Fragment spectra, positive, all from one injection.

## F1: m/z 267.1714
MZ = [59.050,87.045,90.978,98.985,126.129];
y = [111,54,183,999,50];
ann = ["C3H7O+","","","H4O4P+",""]
Assignment: [M+H]+ of C12H27O4P; best candidate, uncertain: Tributyl phosphate, CCCCOP(=O)(OCCCC)OCCCC. Confidence 0.62. RT = 376 s.
Structure candidates for C12H27O4P [M+H]+, most likely first: Tributyl phosphate, CCCCOP(=O)(OCCCC)OCCCC (0.62); Triisobutyl phosphate, CC(C)COP(=O)(OCC(C)C)OCC(C)C (0.06); none of these (0.32)

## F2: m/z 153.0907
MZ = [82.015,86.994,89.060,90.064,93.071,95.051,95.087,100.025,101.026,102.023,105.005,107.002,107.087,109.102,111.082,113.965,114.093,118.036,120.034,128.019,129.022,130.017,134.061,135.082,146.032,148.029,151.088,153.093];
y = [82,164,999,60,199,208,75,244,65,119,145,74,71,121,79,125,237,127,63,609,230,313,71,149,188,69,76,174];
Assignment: C9H13O2+; most likely C9H12O2 as [M+H]+. No structure assigned. Some main peaks are unassigned, so the spectrum may be mixed. RT = 393 s

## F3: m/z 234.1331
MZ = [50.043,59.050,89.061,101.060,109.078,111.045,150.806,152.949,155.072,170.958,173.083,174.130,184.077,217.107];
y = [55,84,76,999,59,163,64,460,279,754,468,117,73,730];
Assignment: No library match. No confident formula. Mass differences fit NH3 to 217.107. Low-mass fragments fit 109.078 C6H9N2+, 89.061 C4H9O2+, 59.050 C3H7O+. RT = 392 s

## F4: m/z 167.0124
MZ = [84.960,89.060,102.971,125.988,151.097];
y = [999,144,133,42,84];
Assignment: Reads as inorganic or metal-containing ion. Confidence 0.80. RT = 315 s

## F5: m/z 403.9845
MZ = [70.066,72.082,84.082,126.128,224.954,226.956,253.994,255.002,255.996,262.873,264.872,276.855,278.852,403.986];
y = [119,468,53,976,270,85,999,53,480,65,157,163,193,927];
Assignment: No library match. No confident formula. Low-mass fragments fit 126.128 C8H16N+, 84.082 C5H10N+, 72.082 C4H10N+, 70.066 C4H8N+. RT = 316 s

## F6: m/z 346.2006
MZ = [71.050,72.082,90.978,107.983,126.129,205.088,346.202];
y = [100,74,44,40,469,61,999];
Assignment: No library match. Candidate ion formulas, none certain: C20H28NO4+ (score 0.74, explains 89%). Assuming C20H28NO4+: fragment formulas: 205.088 C12H13O3+, 126.129 C8H16N+, 72.082 C4H10N+, 71.050 C4H7O+. RT = 374 s

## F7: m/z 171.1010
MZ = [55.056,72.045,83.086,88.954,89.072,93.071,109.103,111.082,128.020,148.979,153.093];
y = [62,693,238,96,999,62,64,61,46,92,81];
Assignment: Ion formula C9H15O3+; adduct and structure open. Another ion of the same compound would help confirm this. RT = 317 s

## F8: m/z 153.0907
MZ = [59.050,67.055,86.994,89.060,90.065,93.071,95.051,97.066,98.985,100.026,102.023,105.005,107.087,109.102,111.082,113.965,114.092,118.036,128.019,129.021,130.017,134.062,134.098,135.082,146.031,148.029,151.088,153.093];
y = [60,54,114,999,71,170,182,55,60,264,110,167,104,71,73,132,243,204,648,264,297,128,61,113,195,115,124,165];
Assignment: C9H13O2+; most likely C9H12O2 as [M+H]+. No structure assigned. Some main peaks are unassigned, so the spectrum may be mixed. RT = 330 s

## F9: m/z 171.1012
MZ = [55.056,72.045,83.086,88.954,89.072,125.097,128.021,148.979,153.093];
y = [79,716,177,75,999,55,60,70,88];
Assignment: Ion formula C9H15O3+; adduct and structure open. Another ion of the same compound would help confirm this. RT = 364 s

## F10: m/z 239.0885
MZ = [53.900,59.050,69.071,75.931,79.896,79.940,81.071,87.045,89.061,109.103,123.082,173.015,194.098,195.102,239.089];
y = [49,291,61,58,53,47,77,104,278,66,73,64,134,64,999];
ann = ["","C3H7O+","C5H9+","","","","C6H9+","C4H7O2+","C4H9O2+","C8H13+","C8H11O+","","","","precursor"]
Assignment: [M+Na]+ of C10H16O5; best candidate, uncertain: Lactone G (AA-DEG), O=C1CCCCC(=O)OCCOCCO1. Another ion of the same compound would help confirm this. Confidence 0.56. RT = 322 s

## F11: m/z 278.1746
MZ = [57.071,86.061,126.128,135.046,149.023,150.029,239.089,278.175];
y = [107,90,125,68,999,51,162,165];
ann = ["C4H9+","C4H8NO+","C8H16N+","C8H7O2+","C8H5O3+","","","precursor"]
Assignment: Best ion formula, uncertain: C16H24NO3+. Confidence 0.69. RT = 354 s

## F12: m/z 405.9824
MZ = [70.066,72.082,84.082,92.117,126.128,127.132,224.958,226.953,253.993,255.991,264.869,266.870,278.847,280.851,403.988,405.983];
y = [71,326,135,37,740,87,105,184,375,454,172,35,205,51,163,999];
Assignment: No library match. No confident formula. Low-mass fragments fit 126.128 C8H16N+, 84.082 C5H10N+, 72.082 C4H10N+, 70.066 C4H8N+. Often a marker: 84.082 (lysine or pipecolate immonium); isomers are possible. RT = 316 s

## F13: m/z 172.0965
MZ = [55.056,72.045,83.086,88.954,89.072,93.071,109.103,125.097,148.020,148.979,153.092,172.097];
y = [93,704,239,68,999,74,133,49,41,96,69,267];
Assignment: Best ion formula, uncertain: C8H14NO3+. RT = 320 s

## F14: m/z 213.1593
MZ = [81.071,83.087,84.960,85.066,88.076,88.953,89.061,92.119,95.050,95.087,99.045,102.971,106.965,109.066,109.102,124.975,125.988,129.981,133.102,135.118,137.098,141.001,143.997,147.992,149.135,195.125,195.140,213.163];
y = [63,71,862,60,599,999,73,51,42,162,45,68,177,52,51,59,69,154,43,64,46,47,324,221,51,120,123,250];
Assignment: Best ion formula, uncertain: C11H21N2O2+. This spectrum alone may not be enough to confirm it. Some main peaks are unassigned, so the spectrum may be mixed. RT = 329 s

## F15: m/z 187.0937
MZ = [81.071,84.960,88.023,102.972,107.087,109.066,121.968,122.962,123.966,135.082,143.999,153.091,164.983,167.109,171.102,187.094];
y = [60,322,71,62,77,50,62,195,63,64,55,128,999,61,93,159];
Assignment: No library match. No confident formula. RT = 318 s

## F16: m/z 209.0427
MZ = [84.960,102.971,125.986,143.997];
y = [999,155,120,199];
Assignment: Reads as inorganic or metal-containing ion. Confidence 0.80. RT = 341 s

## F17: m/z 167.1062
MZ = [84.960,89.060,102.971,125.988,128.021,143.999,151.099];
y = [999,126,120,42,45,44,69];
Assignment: Best ion formula, uncertain: C10H15O2+. Possibly formed in the source. Some main peaks are unassigned, so the spectrum may be mixed. RT = 369 s

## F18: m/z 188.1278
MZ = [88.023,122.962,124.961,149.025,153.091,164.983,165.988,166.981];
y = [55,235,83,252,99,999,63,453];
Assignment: C9H18NO3+; most likely C9H14O3 as [M+NH4]+. No structure assigned. Some main peaks are unassigned, so the spectrum may be mixed. RT = 390 s

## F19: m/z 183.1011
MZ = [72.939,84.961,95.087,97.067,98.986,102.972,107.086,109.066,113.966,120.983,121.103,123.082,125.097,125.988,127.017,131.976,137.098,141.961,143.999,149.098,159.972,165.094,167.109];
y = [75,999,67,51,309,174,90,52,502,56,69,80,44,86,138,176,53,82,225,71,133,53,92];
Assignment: Best ion formula, uncertain: C10H15O3+. This spectrum alone may not be enough to confirm it. Some main peaks are unassigned, so the spectrum may be mixed. RT = 318 s

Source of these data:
Source given for the study: Law enforcement seizures, Powder
Sample: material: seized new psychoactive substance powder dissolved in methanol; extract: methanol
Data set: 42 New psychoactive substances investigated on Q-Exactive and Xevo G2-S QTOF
